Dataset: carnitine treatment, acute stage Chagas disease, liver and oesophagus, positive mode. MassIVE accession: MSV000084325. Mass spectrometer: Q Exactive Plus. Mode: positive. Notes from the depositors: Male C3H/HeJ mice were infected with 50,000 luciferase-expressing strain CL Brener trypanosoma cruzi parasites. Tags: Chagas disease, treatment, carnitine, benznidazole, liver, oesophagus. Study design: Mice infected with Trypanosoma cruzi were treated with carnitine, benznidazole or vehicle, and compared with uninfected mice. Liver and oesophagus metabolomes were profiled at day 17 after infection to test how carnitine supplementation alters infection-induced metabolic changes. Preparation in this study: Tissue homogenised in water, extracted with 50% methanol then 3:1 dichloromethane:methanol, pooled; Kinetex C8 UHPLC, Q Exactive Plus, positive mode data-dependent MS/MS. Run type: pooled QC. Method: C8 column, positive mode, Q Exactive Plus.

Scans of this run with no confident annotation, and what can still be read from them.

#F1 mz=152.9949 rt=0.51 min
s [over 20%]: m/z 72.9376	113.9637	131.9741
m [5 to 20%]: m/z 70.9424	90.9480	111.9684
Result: Reads as inorganic or metal-containing ion.

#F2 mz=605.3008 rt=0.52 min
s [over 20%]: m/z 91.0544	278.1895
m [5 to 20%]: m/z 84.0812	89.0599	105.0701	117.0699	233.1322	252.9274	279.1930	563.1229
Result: By mass alone: 117.0699 C9H9+, 105.0701 C8H9+, 91.0544 C7H7+, 89.0599 C4H9O2+, 84.0812 C5H10N+. No formula scored well. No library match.

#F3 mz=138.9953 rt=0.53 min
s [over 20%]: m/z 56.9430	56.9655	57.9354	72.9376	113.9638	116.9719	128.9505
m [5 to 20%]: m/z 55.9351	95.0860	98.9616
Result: Reads as inorganic or metal-containing ion.

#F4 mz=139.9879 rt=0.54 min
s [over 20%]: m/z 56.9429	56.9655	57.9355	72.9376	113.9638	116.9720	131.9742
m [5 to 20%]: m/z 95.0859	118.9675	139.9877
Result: Reads as inorganic or metal-containing ion.

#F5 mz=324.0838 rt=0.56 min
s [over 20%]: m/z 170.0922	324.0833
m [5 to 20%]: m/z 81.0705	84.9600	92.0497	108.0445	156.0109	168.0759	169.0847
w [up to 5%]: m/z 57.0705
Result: By mass alone: 170.0922 C7H12N3O2+, 108.0445 C6H6NO+, 92.0497 C6H6N+, 81.0705 C6H9+, 57.0705 C4H9+. Candidate ion formulas, none certain: C14H18N3O2S2+, score 0.12. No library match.

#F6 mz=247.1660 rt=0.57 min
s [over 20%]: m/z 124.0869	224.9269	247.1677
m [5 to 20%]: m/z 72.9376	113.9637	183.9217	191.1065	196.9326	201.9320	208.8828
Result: Ion formula probably C12H19N6+. The call may need more than this one scan.
Peak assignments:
m/z 247.1677 precursor
m/z 124.0869 C6H10N3+

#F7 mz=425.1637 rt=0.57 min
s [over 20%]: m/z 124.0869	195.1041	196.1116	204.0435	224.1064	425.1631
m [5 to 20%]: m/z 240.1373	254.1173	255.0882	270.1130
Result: Candidate ion formulas, none certain: C22H25N4O3S+, score 0.52. Top candidate: [M+H]+ of C22H24N4O3S. If C22H25N4O3S+: fragments: 270.1130 C16H16NO3+, 255.0882 C13H11N4O2+, 254.1173 C16H16NO2+, 124.0869 C6H10N3+. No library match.

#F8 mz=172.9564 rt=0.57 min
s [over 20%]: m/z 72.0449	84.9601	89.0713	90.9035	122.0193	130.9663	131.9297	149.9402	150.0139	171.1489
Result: Reads as inorganic or metal-containing ion.

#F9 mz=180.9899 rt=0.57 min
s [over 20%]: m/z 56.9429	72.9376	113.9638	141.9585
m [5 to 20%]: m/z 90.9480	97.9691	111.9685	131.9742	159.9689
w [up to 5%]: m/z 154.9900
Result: Reads as inorganic or metal-containing ion.

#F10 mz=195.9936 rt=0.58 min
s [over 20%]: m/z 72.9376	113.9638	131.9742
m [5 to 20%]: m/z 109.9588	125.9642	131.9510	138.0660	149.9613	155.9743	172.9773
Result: Reads as inorganic or metal-containing ion.

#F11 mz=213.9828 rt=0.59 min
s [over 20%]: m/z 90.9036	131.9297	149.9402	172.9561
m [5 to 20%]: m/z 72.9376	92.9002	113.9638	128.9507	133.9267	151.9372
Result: Reads as inorganic or metal-containing ion.

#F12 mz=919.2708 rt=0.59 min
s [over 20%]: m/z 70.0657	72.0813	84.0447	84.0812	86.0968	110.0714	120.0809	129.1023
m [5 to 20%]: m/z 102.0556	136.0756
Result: By mass alone: 136.0756 C8H10NO+, 129.1023 C6H13N2O+, 120.0809 C8H10N+, 110.0714 C5H8N3+, 102.0556 C4H8NO2+, 86.0968 C5H12N+, 84.0812 C5H10N+, 84.0447 C4H6NO+, 72.0813 C4H10N+, 70.0657 C4H8N+. No formula scored well. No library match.

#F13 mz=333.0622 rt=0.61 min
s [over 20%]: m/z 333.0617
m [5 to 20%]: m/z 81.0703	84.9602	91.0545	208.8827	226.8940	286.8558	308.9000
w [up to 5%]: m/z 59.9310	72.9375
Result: Reads as inorganic or metal-containing ion.

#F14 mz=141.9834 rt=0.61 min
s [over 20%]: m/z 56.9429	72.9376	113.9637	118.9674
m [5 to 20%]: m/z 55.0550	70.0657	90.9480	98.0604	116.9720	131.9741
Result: Reads as inorganic or metal-containing ion.

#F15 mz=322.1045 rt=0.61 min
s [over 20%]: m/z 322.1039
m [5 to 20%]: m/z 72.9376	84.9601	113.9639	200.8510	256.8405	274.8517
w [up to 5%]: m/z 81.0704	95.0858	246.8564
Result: Composition C17H17NNaO4+; not identified further. This ion alone may not settle the call.

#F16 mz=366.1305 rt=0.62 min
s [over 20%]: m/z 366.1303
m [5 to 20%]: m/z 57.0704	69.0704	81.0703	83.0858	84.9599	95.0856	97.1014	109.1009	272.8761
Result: Ion formula probably C19H21NNaO5+.
Peak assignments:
m/z 366.1303 precursor
m/z 109.1009 C8H13+
m/z 97.1014 C7H13+
m/z 95.0856 C7H11+
m/z 83.0858 C6H11+
m/z 81.0703 C6H9+
m/z 69.0704 C5H9+
m/z 57.0704 C4H9+

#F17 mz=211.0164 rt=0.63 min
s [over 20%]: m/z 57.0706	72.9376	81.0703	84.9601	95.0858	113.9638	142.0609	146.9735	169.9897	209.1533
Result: No formula scored well. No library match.

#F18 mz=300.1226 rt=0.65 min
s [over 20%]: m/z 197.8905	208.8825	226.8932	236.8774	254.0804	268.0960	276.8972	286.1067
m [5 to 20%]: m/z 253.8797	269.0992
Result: Composition C17H18NO4+; not identified further. Some main peaks are unassigned, so the spectrum may be mixed.

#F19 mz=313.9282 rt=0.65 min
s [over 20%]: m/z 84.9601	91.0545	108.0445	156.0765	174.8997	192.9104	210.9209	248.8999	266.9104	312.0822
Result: Reads as inorganic or metal-containing ion.

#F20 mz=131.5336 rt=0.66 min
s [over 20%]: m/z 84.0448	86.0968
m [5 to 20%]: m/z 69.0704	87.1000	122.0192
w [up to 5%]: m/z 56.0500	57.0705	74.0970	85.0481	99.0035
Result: No formula scored well. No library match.

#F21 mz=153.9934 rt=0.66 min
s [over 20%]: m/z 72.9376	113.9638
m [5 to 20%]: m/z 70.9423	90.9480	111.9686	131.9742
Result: Reads as inorganic or metal-containing ion.

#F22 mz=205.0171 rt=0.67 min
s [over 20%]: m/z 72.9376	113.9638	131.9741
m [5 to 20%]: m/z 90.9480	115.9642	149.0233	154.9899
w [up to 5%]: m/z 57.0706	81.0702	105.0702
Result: Reads as inorganic or metal-containing ion.

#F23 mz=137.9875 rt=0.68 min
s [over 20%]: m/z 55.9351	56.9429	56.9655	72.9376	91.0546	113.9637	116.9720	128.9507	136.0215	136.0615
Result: No formula scored well. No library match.

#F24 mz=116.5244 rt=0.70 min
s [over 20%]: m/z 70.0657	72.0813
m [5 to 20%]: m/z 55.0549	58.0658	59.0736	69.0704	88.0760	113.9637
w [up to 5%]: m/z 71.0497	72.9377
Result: No formula scored well. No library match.

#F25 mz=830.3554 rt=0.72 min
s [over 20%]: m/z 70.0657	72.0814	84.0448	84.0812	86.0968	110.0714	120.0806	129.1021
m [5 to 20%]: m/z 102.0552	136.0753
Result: By mass alone: 129.1021 C6H13N2O+, 120.0806 C8H10N+, 110.0714 C5H8N3+, 102.0552 C4H8NO2+, 86.0968 C5H12N+, 84.0812 C5H10N+, 84.0448 C4H6NO+, 72.0814 C4H10N+, 70.0657 C4H8N+. No formula scored well. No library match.

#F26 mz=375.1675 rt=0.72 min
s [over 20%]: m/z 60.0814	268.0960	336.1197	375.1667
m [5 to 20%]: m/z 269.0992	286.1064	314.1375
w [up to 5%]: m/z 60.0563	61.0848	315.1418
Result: C21H24N2NaO3+; most likely C21H24N2O3 as [M+Na]+. No structure assigned. This ion alone may not settle the call.
Peak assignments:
m/z 375.1667 precursor
m/z 314.1375 C19H19N2NaO+•
m/z 286.1064 C17H15N2NaO+•
m/z 268.0960 C16H14NO3+
m/z 60.0814 C3H10N+

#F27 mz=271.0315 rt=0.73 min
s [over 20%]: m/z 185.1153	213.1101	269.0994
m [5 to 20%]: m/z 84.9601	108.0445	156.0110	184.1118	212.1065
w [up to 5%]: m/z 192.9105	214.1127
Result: Composition C9H11N4O2S2+; not identified further. Some main peaks are unassigned, so the spectrum may be mixed.

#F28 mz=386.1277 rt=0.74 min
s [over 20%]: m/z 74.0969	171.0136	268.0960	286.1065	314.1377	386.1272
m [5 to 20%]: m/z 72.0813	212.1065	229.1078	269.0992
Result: By mass alone: 74.0969 C4H12N+, 72.0813 C4H10N+. No formula scored well. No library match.

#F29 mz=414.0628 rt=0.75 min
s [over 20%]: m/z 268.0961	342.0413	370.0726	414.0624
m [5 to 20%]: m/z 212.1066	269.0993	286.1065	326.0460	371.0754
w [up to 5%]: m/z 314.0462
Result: Losses from the precursor: CO2 to 370.0726. Candidate ion formulas, none certain: C12H20N3O9S2+, score 0.20. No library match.

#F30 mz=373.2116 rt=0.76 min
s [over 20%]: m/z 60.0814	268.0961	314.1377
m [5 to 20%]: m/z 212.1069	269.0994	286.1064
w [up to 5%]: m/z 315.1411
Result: Losses from the precursor: C3H9N to 314.1377. By mass alone: 60.0814 C3H10N+. Candidate ion formulas, none certain: C21H29N2O4+, score 0.46. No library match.
